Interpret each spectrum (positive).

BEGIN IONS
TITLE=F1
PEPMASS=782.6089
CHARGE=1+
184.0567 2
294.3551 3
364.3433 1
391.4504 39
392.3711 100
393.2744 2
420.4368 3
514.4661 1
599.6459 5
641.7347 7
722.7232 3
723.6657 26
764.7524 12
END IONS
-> Ion formula C45H85NO7P+; adduct and structure open. A better scan would help confirm this. Much of the strong signal is not assigned to this ion. tR 63.2 min.

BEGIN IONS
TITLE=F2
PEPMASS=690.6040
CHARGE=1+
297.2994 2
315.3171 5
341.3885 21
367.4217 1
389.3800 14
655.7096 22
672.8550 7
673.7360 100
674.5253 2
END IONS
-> Ion formula C43H80NO5+; adduct and structure open. A better scan would help confirm this. Much of the strong signal is not assigned to this ion. tR 63.4 min.

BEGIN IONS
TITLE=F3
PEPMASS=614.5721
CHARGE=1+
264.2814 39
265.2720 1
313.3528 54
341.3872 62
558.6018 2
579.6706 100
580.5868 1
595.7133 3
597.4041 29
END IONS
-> Ion formula C37H76NO5+; adduct and structure open. A better scan would help confirm this. Much of the strong signal is not assigned to this ion. tR 63.4 min.

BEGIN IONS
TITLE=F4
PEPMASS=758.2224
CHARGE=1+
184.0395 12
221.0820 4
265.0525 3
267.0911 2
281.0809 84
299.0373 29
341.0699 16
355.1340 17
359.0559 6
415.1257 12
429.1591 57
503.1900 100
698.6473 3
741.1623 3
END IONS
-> Likely siloxane background ion. A better scan would help confirm this. tR 63.4 min.

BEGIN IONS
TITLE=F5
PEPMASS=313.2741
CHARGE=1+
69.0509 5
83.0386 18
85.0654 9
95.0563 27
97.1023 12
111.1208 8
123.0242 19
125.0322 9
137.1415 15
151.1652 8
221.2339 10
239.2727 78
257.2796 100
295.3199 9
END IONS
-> Tentative composition C19H37O3+. Much of the strong signal is not assigned to this ion. tR 63.5 min.

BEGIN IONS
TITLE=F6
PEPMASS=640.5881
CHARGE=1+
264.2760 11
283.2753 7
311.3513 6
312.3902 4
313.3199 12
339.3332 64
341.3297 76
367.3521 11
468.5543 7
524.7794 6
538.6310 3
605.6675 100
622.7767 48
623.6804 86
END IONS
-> Tentative composition C39H78NO5+. Much of the strong signal is not assigned to this ion. tR 63.5 min.

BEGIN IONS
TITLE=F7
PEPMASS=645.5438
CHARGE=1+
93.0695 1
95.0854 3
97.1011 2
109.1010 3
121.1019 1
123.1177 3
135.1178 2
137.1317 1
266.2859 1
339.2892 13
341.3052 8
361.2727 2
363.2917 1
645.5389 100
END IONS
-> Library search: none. No confident formula. By mass alone: 123.1177 C9H15+, 121.1019 C9H13+, 109.1010 C8H13+, 97.1011 C7H13+, 95.0854 C7H11+, 93.0695 C7H9+. tR 63.7 min.

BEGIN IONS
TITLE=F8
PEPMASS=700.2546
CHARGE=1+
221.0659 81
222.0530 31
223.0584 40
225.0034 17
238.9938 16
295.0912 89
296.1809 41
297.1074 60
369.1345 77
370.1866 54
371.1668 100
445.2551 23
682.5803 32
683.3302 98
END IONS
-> Likely siloxane background ion. A better scan would help confirm this. tR 63.8 min.

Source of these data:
Organism or sample type: Homo sapiens
Mass spectrometer: LTQ Orbitrap Velos
Study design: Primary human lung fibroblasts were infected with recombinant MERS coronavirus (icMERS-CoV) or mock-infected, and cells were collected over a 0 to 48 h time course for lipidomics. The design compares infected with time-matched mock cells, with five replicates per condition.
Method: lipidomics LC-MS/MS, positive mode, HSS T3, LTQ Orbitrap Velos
Treatment: icMERS-CoV infection
Material: primary lung fibroblasts
Time: 48 h
Study: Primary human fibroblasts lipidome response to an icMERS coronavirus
